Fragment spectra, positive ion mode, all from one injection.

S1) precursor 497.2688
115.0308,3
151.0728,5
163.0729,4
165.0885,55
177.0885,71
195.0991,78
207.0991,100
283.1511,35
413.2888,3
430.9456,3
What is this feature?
Ranked ion formulas (unconfirmed): C28H42NaO4S+, score 0.09. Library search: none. tR 213 s.

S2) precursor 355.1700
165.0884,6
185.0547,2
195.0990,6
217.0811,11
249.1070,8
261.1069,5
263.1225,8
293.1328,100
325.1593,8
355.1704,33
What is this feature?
Best ion formula, uncertain: C12H24N6NaO5+. tR 216 s.
Chance of each structure for C12H24N6O5 [M+Na]+: COCN(COC)c1nc(NCO)nc(N(COC)COC)n1 20% | COCNc1nc(N(CO)COC)nc(N(COC)COC)n1 15% | not listed 65%
Peaks: 355.1704 C12H24N6NaO5+ (precursor) | 325.1593 C11H22N6NaO4+ loss of CH2O | 293.1328 C10H18N6NaO3+ loss of C2H6O2 | 263.1225 C9H16N6NaO2+ loss of C3H8O3 | 249.1070 C8H14N6NaO2+ | 217.0811 C8H13N2O5+

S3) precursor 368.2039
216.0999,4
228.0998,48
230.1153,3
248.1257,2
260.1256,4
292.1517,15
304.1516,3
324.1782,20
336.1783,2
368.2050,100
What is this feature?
Ranked ion formulas (unconfirmed): C17H31NNaO6+, score 0.11. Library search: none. tR 220 s.

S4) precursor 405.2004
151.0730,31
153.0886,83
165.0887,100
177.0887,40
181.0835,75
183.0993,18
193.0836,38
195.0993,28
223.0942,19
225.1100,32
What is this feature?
Ranked ion formulas (unconfirmed): C17H35NaO7P+, score 0.11. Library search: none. tR 221 s.

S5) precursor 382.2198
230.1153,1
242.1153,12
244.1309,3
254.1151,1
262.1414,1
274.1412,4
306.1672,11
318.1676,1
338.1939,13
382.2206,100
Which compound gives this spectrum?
Ranked ion formulas (unconfirmed): C18H33NNaO6+, score 0.10. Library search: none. tR 238 s.

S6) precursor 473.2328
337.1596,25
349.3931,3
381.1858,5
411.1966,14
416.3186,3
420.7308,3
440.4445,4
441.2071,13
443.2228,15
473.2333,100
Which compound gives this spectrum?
Mass differences fit CH2O to 443.2228, CH4O to 441.2071. No formula scored well. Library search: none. tR 252 s.

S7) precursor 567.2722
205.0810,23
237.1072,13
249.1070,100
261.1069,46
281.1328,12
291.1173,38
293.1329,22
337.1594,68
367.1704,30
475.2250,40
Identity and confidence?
Ranked ion formulas (unconfirmed): C28H43N2O8S+, score 0.11. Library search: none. tR 256 s.

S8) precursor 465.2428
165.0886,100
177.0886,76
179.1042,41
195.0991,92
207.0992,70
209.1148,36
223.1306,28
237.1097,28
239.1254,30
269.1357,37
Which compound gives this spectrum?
No formula scored well. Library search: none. tR 276 s.

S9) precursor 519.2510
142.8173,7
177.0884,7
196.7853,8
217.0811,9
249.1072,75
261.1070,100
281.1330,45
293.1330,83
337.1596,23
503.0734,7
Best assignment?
Ranked ion formulas (unconfirmed): C18H39N4O13+, score 0.13. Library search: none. tR 278 s.

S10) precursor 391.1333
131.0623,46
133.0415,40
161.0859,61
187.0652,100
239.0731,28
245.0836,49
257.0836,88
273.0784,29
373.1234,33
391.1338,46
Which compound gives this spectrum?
Mass differences fit H2O to 373.1234. No formula scored well. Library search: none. tR 284 s.

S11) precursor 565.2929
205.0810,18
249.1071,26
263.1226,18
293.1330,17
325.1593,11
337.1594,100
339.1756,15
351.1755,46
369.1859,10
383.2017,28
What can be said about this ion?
Ranked ion formulas (unconfirmed): C29H45N2O7S+, score 0.11. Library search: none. tR 296 s.

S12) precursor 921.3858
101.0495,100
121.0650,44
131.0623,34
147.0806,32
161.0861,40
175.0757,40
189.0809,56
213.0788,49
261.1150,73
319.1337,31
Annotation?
By mass alone: 121.0650 C8H9O+. No formula scored well. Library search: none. tR 299 s.

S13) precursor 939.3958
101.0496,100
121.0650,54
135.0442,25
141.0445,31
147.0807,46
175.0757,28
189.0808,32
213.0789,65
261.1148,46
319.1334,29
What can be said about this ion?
By mass alone: 141.0445 C9H5N2+, 121.0650 C8H9O+. No formula scored well. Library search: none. tR 299 s.

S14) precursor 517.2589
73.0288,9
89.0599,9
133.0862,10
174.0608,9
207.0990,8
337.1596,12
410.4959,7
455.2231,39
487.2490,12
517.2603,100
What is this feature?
Mass differences fit CH2O to 487.2490. By mass alone: 133.0862 C6H13O3+, 89.0599 C4H9O2+, 73.0288 C3H5O2+. Possible markers: 133.0862 (polyethylene glycol unit), 89.0599 (polyethylene glycol unit). No formula scored well. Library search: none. tR 300 s.

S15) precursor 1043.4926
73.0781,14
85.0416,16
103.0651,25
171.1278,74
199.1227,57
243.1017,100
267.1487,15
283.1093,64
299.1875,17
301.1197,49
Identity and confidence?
No formula scored well. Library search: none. tR 304 s.

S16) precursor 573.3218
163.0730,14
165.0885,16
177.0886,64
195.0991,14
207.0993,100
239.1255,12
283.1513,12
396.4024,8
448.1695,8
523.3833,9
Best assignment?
Ranked ion formulas (unconfirmed): C27H50NaO11+, score 0.08. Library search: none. tR 312 s.

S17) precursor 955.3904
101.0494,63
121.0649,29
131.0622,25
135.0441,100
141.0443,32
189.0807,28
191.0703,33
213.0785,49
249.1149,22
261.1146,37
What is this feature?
By mass alone: 141.0443 C9H5N2+, 121.0649 C8H9O+. No formula scored well. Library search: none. tR 313 s.

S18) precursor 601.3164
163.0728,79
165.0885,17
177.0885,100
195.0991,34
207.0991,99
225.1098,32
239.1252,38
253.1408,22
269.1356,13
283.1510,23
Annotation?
Ranked ion formulas (unconfirmed): C28H50NaO12+, score 0.08. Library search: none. tR 316 s.

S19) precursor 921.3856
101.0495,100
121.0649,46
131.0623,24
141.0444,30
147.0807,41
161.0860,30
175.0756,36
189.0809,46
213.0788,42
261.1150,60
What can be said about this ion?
By mass alone: 141.0444 C9H5N2+, 121.0649 C8H9O+. No formula scored well. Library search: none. tR 325 s.

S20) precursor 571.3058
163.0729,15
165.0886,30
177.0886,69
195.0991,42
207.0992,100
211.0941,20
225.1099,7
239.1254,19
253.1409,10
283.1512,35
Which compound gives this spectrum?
Ranked ion formulas (unconfirmed): C27H48NaO11+, score 0.20. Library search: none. tR 327 s.

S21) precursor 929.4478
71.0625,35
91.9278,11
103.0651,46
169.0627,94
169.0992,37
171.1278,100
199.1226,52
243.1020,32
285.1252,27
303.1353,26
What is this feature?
No formula scored well. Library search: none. tR 345 s.

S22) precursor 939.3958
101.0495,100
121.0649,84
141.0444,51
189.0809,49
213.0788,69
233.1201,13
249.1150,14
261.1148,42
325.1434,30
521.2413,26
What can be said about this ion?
By mass alone: 141.0444 C9H5N2+, 121.0649 C8H9O+. No formula scored well. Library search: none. tR 346 s.

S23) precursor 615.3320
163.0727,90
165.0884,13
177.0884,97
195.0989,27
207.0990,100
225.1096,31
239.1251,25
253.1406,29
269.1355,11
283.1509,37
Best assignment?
Ranked ion formulas (unconfirmed): C29H52NaO12+, score 0.20. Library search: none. tR 349 s.

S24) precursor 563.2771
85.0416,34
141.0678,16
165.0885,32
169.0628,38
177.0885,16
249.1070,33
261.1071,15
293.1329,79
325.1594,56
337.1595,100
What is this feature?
No formula scored well. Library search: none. tR 351 s.

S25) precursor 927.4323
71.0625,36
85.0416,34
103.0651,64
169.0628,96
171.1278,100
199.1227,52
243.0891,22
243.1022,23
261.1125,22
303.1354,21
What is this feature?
No formula scored well. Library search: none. tR 354 s.

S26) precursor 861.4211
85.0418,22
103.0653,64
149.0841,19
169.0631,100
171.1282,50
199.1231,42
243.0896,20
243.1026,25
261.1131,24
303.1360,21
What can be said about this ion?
No formula scored well. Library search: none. tR 357 s.

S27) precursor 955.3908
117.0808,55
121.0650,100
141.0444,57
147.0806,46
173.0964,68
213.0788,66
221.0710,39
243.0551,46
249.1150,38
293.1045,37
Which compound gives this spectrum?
By mass alone: 141.0444 C9H5N2+, 121.0650 C8H9O+. No formula scored well. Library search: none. tR 365 s.

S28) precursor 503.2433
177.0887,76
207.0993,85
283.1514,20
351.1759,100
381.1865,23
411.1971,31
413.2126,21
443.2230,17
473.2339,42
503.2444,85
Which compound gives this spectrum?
Mass differences fit CH2O to 473.2339, C2H4O2 to 443.2230. No formula scored well. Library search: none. tR 366 s.

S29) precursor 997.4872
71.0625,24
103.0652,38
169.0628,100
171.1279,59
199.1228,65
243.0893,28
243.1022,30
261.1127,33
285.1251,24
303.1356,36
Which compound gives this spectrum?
No formula scored well. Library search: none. tR 367 s.

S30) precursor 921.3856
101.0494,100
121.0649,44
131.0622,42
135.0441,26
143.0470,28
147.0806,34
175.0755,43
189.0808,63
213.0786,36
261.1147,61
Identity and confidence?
By mass alone: 121.0649 C8H9O+. No formula scored well. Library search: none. tR 370 s.

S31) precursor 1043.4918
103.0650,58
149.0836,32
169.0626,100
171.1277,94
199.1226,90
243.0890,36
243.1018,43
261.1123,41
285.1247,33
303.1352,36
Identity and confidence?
No formula scored well. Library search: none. tR 372 s.

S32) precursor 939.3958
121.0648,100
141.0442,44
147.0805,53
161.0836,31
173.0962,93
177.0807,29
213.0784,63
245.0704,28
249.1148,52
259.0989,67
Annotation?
By mass alone: 141.0442 C9H5N2+. No formula scored well. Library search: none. tR 379 s.

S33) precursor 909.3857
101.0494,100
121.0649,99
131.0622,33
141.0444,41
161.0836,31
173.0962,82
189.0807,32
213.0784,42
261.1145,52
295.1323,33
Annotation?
By mass alone: 141.0444 C9H5N2+, 121.0649 C8H9O+. No formula scored well. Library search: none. tR 381 s.

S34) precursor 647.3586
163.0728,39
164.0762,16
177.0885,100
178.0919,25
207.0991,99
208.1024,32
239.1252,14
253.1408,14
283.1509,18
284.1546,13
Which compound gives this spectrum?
Best ion formula, uncertain: C24H47N12O9+. tR 384 s.
Chance of each structure for C24H46N12O9 [M+H]+: COCN(COC)c1nc(NCOCNc2nc(N(COC)COC)nc(N(COC)COC)n2)nc(N(COC)COC)n1 33% | not listed 67%
Peaks: 239.1252 C9H15N6O2+ | 163.0728 C6H7N6+

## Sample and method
Organism: Methylobacter tundripaludum
Instrument: Q-Exactive
Preparation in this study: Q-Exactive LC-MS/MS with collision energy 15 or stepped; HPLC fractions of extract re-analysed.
Genotype: wild type
Treatment: 15N-labelled nitrogen source
Dataset: Methylobacter Natural Product Discovery
Keywords: Natural Products, Mass spectrometry, MS/MS, Discovery
Repository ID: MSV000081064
